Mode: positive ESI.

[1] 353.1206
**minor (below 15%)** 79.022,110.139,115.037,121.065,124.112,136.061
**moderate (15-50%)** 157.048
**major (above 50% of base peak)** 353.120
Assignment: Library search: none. No confident formula. By mass alone: 124.112 C8H14N+. Elutes at 1.4 min.

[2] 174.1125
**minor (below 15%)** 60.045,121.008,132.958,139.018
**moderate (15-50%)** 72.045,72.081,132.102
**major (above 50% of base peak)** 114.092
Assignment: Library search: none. No confident formula. By mass alone: 114.092 C6H12NO+, 72.081 C4H10N+, 72.045 C3H6NO+, 60.045 C2H6NO+. Elutes at 1.4 min.

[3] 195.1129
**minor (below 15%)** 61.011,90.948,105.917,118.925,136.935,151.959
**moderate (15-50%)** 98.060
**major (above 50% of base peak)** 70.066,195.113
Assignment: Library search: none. No confident formula. By mass alone: 98.060 C5H8NO+, 70.066 C4H8N+. Often a marker: 70.066 (proline immonium); isomers are possible. Elutes at 1.1 min.

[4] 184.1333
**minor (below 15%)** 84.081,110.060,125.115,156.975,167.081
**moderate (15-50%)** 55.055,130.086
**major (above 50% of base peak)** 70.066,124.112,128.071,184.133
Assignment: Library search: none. No confident formula. By mass alone: 130.086 C6H12NO2+, 128.071 C6H10NO2+, 124.112 C8H14N+, 110.060 C6H8NO+, 70.066 C4H8N+, 55.055 C4H7+. Often a marker: 70.066 (proline immonium); isomers are possible. Elutes at 0.9 min.

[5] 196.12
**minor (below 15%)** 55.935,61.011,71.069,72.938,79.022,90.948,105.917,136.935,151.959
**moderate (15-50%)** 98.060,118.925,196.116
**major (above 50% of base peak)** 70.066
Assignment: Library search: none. No confident formula. Elutes at 1.1 min.

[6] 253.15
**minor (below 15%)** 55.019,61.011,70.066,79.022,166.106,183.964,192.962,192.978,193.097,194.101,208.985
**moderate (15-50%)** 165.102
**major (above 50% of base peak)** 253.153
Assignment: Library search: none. No confident formula. By mass alone: 70.066 C4H8N+. Often a marker: 70.066 (proline immonium); isomers are possible. Elutes at 1.0 min.

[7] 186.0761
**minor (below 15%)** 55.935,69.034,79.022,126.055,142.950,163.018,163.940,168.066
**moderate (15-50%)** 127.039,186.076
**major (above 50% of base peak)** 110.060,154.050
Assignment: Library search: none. No confident formula. By mass alone: 127.039 C6H7O3+, 126.055 C6H8NO2+, 110.060 C6H8NO+, 69.034 C4H5O+. Elutes at 1.2 min.

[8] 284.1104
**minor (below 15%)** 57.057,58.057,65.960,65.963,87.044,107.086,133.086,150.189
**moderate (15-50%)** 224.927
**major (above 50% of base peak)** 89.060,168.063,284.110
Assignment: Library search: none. No confident formula. By mass alone: 107.086 C8H11+, 89.060 C4H9O2+, 87.044 C4H7O2+. Often a marker: 89.060 (polyethylene glycol unit); isomers are possible. Elutes at 1.3 min.

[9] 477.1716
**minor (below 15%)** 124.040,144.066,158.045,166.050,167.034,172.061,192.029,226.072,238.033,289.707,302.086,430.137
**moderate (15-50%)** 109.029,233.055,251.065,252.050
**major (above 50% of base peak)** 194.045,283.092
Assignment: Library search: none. No confident formula. By mass alone: 158.045 C6H8NO4+, 144.066 C6H10NO3+, 124.040 C6H6NO2+, 109.029 C6H5O2+. Elutes at 1.4 min.

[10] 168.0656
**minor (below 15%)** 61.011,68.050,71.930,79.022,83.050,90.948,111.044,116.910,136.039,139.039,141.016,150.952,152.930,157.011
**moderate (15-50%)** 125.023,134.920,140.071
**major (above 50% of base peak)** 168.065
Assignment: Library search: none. No confident formula. By mass alone: 125.023 C6H5O3+, 111.044 C6H7O2+, 83.050 C5H7O+, 68.050 C4H6N+. Elutes at 1.2 min.

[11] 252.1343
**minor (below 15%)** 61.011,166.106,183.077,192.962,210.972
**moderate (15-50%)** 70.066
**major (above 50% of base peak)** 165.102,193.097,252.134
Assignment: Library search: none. No confident formula. By mass alone: 70.066 C4H8N+. Often a marker: 70.066 (proline immonium); isomers are possible. Elutes at 1.0 min.

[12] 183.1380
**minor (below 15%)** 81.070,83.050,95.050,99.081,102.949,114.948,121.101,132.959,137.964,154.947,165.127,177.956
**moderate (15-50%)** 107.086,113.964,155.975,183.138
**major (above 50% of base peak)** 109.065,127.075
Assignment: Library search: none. No confident formula. By mass alone: 127.075 C7H11O2+, 109.065 C7H9O+, 107.086 C8H11+, 99.081 C6H11O+, 95.050 C6H7O+, 83.050 C5H7O+, 81.070 C6H9+. Elutes at 1.2 min.

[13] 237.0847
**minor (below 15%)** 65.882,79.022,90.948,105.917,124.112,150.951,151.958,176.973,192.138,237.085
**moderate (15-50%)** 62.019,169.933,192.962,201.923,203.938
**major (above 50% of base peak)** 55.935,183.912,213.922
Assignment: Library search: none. No confident formula. Elutes at 1.1 min.

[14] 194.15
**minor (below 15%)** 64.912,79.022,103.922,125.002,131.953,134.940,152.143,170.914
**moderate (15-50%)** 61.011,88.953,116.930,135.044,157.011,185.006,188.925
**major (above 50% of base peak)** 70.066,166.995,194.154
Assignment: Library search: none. No confident formula. Elutes at 1.0 min.

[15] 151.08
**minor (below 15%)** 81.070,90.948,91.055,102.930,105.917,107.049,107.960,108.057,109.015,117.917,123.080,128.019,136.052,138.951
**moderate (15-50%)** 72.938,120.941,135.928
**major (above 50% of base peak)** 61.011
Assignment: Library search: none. No confident formula. Elutes at 1.5 min.

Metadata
Organism or sample type: Euphorbiaceae
MS platform: Q-Exactive Plus
Preparation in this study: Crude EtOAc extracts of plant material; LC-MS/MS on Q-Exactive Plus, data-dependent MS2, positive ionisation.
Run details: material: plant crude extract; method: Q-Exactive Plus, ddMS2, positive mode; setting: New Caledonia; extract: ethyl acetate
Title: New Caledonian Euphorbiaceae part2
